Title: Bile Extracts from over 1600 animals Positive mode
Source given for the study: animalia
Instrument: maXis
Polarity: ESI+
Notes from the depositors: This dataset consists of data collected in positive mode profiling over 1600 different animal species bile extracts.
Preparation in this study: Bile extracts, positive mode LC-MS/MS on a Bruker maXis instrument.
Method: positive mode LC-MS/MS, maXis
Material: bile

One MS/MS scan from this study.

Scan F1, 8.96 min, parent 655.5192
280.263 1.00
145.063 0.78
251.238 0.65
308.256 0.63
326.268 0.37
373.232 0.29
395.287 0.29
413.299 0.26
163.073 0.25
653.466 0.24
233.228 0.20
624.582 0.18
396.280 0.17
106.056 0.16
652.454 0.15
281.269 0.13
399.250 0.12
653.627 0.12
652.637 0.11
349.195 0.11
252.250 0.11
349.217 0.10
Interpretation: Tentatively NAGlySer 15:0/17:0, CCCCCCCCCCCCCCC(=O)OC(CCCCCCCC)CCCCCCCC(=O)NCC(=O)NC(CO)C(=O)O or a related isomer (C37H70N2O7, [M+H]+). (p = 0.66).
Possible structures for C37H70N2O7 [M+H]+ (probability): 0.24 NAGlySer 15:0/17:0, CCCCCCCCCCCCCCC(=O)OC(CCCCCCCC)CCCCCCCC(=O)NCC(=O)NC(CO)C(=O)O | 0.23 CC(C)CCCCCCCCCCCC(=O)OC(CCCCCCCCCCCC(C)C)CC(=O)NCC(=O)NC(CO)C(=O)O | 0.04 CCCC(C)CCCCCCCCCC(CC(=O)NCC(=O)NC(CO)C(=O)O)OC(=O)CCCCCCCCCCCC(C)C | 0.49 none of these
Annotated peaks: 413.299 = C22H41N2O5+ | 399.250 = C20H35N2O6+ | 373.232 = C18H33N2O6+ | 349.217 = C24H29O2+ | 326.268 = C19H36NO3+ | 308.256 = C19H34NO2+ | 280.263 = C18H34NO+ | 251.238 = C17H31O+ | 233.228 = C17H29+ | 163.073 = C5H11N2O4+
